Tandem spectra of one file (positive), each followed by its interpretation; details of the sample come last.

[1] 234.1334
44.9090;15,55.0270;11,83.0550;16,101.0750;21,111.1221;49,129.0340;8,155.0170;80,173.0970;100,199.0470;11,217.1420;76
Tentative composition C10H20NO5+. This scan alone may not settle the call. Much of the strong signal is not assigned to this ion. Eluted at 48.5 min.

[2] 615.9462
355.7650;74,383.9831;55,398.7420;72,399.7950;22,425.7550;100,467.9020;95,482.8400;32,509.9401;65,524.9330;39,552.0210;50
Reads as inorganic or metal-containing ion. Estimated probability 0.65. Eluted at 48.5 min.

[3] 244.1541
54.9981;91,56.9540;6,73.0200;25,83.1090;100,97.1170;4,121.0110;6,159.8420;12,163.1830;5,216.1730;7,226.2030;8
The ion is C12H22NO4+. This scan alone may not settle the call. Much of the strong signal is not assigned to this ion. Eluted at 48.5 min.

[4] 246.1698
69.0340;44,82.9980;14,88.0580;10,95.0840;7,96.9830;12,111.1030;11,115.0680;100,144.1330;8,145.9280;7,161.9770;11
Tentative composition C12H24NO4+. Much of the strong signal is not assigned to this ion. Eluted at 48.5 min.

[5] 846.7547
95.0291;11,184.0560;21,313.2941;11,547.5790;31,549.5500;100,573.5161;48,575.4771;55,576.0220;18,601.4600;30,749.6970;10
Fragments: 749.6970 C48H93O5+, 547.5790 C38H75O+. Tentative composition C53H100NO6+. Eluted at 48.5 min.

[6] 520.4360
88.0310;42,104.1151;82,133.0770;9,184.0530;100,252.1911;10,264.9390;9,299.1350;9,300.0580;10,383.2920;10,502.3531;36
Tentative composition C32H58NO4+. This scan alone may not settle the call. Eluted at 48.5 min.

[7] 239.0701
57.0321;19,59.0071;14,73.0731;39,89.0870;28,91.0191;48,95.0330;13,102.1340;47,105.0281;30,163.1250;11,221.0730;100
Precursor loses C6H12O6 to 59.0071. No formula scored well. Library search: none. Eluted at 48.5 min.

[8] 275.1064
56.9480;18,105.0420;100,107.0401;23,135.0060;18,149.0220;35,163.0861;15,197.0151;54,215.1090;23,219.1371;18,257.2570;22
No formula scored well. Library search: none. Eluted at 48.5 min.

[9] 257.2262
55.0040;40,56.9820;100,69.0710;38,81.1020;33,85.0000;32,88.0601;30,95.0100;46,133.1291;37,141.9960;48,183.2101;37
No formula scored well. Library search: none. Eluted at 48.5 min.

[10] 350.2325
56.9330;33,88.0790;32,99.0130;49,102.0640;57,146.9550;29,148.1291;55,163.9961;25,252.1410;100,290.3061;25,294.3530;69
Tentative composition C20H32NO4+. Much of the strong signal is not assigned to this ion. Eluted at 48.5 min.

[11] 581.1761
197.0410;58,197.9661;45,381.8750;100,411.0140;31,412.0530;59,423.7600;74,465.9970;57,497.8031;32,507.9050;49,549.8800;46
No formula scored well. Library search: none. Eluted at 48.5 min.

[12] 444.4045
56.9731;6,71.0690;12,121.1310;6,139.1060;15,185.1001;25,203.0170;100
The ion is C26H54NO4+. This scan alone may not settle the call. Much of the strong signal is not assigned to this ion. Eluted at 48.5 min.

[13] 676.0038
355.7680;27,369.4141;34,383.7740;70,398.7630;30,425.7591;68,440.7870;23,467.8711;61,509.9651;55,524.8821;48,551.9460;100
Reads as inorganic or metal-containing ion. Estimated probability 0.65. Eluted at 48.5 min.

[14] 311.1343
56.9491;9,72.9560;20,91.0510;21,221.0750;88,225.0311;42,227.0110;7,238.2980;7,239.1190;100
Reads as siloxane background ion. This scan alone may not settle the call. Estimated probability 0.93. Eluted at 48.5 min.

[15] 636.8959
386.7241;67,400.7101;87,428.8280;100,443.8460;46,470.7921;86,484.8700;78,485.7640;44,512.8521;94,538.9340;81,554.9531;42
Reads as inorganic or metal-containing ion. Estimated probability 0.65. Eluted at 48.5 min.

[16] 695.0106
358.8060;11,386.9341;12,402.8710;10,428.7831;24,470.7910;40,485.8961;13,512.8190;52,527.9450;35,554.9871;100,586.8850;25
Reads as inorganic or metal-containing ion. Estimated probability 0.65. Eluted at 48.5 min.

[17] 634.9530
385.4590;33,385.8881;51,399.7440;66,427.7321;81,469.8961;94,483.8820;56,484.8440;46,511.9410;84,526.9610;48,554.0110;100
Reads as inorganic or metal-containing ion. Estimated probability 0.65. Eluted at 48.5 min.

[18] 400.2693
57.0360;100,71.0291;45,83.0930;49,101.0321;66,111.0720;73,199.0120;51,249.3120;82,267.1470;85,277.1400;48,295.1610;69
Tentative composition C21H38NO6+. Much of the strong signal is not assigned to this ion. Eluted at 48.5 min.

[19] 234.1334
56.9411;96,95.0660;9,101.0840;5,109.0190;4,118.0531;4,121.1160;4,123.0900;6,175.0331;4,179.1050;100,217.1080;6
Tentative composition C10H20NO5+. This scan alone may not settle the call. Much of the strong signal is not assigned to this ion. Eluted at 48.5 min.

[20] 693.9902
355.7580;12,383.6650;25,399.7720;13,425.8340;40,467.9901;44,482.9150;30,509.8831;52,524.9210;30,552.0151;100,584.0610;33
Reads as inorganic or metal-containing ion. Estimated probability 0.65. Eluted at 48.5 min.

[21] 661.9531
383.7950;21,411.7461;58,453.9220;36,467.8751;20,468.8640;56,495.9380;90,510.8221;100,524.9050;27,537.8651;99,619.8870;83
Reads as inorganic or metal-containing ion. Estimated probability 0.65. Eluted at 48.5 min.

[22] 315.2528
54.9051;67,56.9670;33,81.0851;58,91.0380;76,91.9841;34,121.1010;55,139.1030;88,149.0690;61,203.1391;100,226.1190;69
Assigned ions: 121.1010 C9H13+, 91.0380 C3H7O3+. Tentative composition C18H35O4+. Much of the strong signal is not assigned to this ion. Eluted at 48.5 min.

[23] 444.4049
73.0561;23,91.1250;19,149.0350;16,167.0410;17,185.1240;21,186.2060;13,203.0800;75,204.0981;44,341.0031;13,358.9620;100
The ion is C26H54NO4+. This scan alone may not settle the call. Much of the strong signal is not assigned to this ion. Eluted at 48.5 min.

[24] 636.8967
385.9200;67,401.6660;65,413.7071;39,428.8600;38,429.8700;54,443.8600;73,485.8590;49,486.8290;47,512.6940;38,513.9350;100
Reads as inorganic or metal-containing ion. Estimated probability 0.65. Eluted at 48.5 min.

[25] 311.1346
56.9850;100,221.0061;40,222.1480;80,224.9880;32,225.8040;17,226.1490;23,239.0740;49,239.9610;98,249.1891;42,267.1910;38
Reads as siloxane background ion. This scan alone may not settle the call. Estimated probability 0.93. Eluted at 48.5 min.

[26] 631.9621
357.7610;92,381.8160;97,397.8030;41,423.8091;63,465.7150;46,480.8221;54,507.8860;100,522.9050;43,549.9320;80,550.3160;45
Reads as inorganic or metal-containing ion. Estimated probability 0.65. Eluted at 48.5 min.

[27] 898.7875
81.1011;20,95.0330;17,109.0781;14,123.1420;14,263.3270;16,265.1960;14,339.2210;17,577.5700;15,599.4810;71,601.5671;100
Tentative composition C55H105NNaO6+. Another ion of the same compound would help confirm this. Eluted at 48.5 min.

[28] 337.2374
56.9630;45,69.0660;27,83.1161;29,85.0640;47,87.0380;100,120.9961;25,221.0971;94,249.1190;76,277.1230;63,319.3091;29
Tentative composition C20H33O4+. Much of the strong signal is not assigned to this ion. Eluted at 48.5 min.

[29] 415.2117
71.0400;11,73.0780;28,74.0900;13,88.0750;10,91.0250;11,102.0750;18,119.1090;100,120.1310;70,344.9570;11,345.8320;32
Tentative composition C24H31O6+. This scan alone may not settle the call. Much of the strong signal is not assigned to this ion. Eluted at 48.5 min.

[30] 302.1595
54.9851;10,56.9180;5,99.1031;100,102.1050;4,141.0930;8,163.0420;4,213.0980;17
The ion is C14H24NO6+. This scan alone may not settle the call. Estimated probability 0.95. Eluted at 48.5 min.

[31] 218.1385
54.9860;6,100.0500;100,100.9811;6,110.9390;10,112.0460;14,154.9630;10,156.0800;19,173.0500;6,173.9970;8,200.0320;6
The ion is C10H20NO4+. This scan alone may not settle the call. Much of the strong signal is not assigned to this ion. Eluted at 48.5 min.

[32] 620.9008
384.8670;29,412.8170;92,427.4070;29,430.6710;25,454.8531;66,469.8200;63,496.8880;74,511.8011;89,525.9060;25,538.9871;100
Reads as inorganic or metal-containing ion. Estimated probability 0.65. Eluted at 48.5 min.

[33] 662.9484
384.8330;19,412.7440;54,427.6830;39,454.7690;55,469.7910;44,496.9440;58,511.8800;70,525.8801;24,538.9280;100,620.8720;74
Reads as inorganic or metal-containing ion. Estimated probability 0.65. Eluted at 48.5 min.

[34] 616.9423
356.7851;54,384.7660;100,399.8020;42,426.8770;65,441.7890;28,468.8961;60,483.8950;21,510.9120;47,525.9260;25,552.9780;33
Reads as inorganic or metal-containing ion. Estimated probability 0.65. Eluted at 48.5 min.

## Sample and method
Organism: Homo sapiens
Instrument: Orbitrap Eclipse
Method: MS/MS in quadrupole linear ion trap
Material: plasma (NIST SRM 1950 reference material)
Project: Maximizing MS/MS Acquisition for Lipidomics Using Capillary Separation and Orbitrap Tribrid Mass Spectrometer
